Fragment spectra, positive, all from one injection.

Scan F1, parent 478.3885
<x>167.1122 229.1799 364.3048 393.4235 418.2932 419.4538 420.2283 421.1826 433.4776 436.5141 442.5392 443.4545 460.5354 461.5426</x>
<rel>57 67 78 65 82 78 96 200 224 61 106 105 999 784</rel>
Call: Best ion formula, uncertain: C29H52NO4+. This scan alone may not settle the call. Much of the strong signal is not assigned to this ion. Elutes at 4482 s.

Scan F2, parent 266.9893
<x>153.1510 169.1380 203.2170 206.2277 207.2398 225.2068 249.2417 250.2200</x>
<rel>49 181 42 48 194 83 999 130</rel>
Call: Reads as inorganic or metal-containing ion. This scan alone may not settle the call. Elutes at 4484 s.

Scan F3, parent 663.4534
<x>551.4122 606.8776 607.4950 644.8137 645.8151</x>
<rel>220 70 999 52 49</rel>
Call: The ion is C42H64O4P+. This scan alone may not settle the call. Much of the strong signal is not assigned to this ion. Elutes at 4492 s.

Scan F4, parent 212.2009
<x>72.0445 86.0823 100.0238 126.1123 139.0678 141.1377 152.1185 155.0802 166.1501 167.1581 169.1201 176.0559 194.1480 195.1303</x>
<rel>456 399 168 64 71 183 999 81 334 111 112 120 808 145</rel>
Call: Best ion formula, uncertain: C13H26NO+. Much of the strong signal is not assigned to this ion. Elutes at 4493 s.

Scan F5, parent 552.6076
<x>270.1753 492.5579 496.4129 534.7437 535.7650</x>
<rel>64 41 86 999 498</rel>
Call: Best ion formula, uncertain: C37H78NO+. Elutes at 4499 s.

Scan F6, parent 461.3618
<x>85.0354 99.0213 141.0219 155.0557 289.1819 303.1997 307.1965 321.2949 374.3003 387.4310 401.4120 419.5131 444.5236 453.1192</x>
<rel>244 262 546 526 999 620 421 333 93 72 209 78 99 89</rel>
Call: The ion is C29H49O4+. This scan alone may not settle the call. Much of the strong signal is not assigned to this ion. Elutes at 4501 s.

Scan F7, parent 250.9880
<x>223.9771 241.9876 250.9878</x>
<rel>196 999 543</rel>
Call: Reads as inorganic or metal-containing ion. This scan alone may not settle the call. Elutes at 4501 s.

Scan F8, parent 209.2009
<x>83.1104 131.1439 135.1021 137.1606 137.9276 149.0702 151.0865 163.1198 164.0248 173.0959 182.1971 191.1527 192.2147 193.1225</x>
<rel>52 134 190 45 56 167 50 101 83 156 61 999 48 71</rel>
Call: The ion is C13H25N2+. This scan alone may not settle the call. Much of the strong signal is not assigned to this ion. Elutes at 4504 s.

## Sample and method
Species: Homo sapiens
Acquired on: LTQ Orbitrap Velos
Material: primary lung fibroblasts
Method: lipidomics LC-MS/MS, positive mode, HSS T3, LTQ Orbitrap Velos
Treatment: mock infection (no virus)
Time: 0 h
Study: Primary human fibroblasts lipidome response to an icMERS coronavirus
